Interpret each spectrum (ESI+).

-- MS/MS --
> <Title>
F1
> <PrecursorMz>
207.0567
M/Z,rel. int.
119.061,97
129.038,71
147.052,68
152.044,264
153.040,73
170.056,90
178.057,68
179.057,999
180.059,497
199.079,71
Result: Best ion formula, uncertain: C13H7N2O+. A better scan would help confirm this. Some main peaks are unassigned, so the spectrum may be mixed. RT 3.4 min.

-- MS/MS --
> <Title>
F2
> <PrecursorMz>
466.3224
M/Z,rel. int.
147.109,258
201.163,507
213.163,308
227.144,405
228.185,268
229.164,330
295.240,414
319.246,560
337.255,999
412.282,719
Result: [M+H]+ of C26H43NO6; probably glycocholic acid, CC(CCC(=O)NCC(=O)O)C1CCC2C3C(O)CC4CC(O)CCC4(C)C3CC(O)C12C or a near isomer. Likely class: Steroids and steroid derivatives. A better scan would help confirm this. RT 3.6 min.
Annotated peaks: 319.246 C17H35O5+; 227.144 C16H19O+; 213.163 C16H21+; 201.163 C15H21+
Structure candidates for C26H43NO6 [M+H]+, most likely first: 0.22 glycocholic acid, CC(CCC(=O)NCC(=O)O)C1CCC2C3C(O)CC4CC(O)CCC4(C)C3CC(O)C12C; 0.07 CC(CCC(=O)NCC(=O)O)C1CCC2C3(O)CCC4CC(O)CCC4(C)C3CC(O)C12C; 0.05 glycohyocholic acid, CC(CCC(=O)NCC(=O)O)C1CCC2C3C(O)C(O)C4CC(O)CCC4(C)C3CCC12C; 0.66 none of these

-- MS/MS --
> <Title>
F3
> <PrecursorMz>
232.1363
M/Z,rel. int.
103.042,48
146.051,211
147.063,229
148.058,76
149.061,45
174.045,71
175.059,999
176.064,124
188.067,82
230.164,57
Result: Best ion formula, uncertain: C14H18NO2+. A better scan would help confirm this. RT 3.5 min.

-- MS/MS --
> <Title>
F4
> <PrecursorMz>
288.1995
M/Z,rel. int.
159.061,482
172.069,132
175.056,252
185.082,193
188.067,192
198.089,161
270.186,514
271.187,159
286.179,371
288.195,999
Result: Best ion formula, uncertain: C18H26NO2+. A better scan would help confirm this. RT 3.7 min.

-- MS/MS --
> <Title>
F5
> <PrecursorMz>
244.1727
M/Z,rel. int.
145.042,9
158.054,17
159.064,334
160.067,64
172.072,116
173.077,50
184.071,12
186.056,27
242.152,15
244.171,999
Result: Best ion formula, uncertain: C16H22NO+. A better scan would help confirm this. RT 3.9 min.

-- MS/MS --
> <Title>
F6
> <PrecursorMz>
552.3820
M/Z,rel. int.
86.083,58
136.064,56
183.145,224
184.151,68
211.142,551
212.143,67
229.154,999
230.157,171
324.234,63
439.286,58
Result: C28H50N5O6+; most likely C28H49N5O6 as [M+H]+. No structure assigned. RT 3.0 min.
Annotated peaks: 229.154 C11H21N2O3+
Structure candidates for C28H49N5O6 [M+H]+, most likely first: 0.15 CC(C)CC(N)C(=O)N1CCCC1C(=O)NC(CC(C)C)C(=O)N1CCCC1C(=O)NC(CC(C)C)C(=O)O; 0.03 CCC(C)C(N)C(=O)N1CCCC1C(=O)NC(C(=O)N1CCCC1C(=O)NC(C(=O)O)C(C)CC)C(C)CC (in silico); 0.82 none of these

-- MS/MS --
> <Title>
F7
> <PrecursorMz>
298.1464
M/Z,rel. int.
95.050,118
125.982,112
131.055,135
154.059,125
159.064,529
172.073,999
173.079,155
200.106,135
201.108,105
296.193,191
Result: Best ion formula, uncertain: C18H20NO3+. A better scan would help confirm this. Some main peaks are unassigned, so the spectrum may be mixed. RT 4.1 min.

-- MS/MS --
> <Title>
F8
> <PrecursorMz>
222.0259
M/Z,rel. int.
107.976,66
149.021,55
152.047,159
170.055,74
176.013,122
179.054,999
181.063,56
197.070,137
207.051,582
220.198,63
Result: Likely calcium adduct ion: CaC9H12NOS+. A better scan would help confirm this. RT 3.4 min.

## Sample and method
Organism: Pseudomonas aeruginosa
Acquired on: microTOF LC
This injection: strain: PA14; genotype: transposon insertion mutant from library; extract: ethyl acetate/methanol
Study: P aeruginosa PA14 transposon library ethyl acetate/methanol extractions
Keywords: proteomics
MassIVE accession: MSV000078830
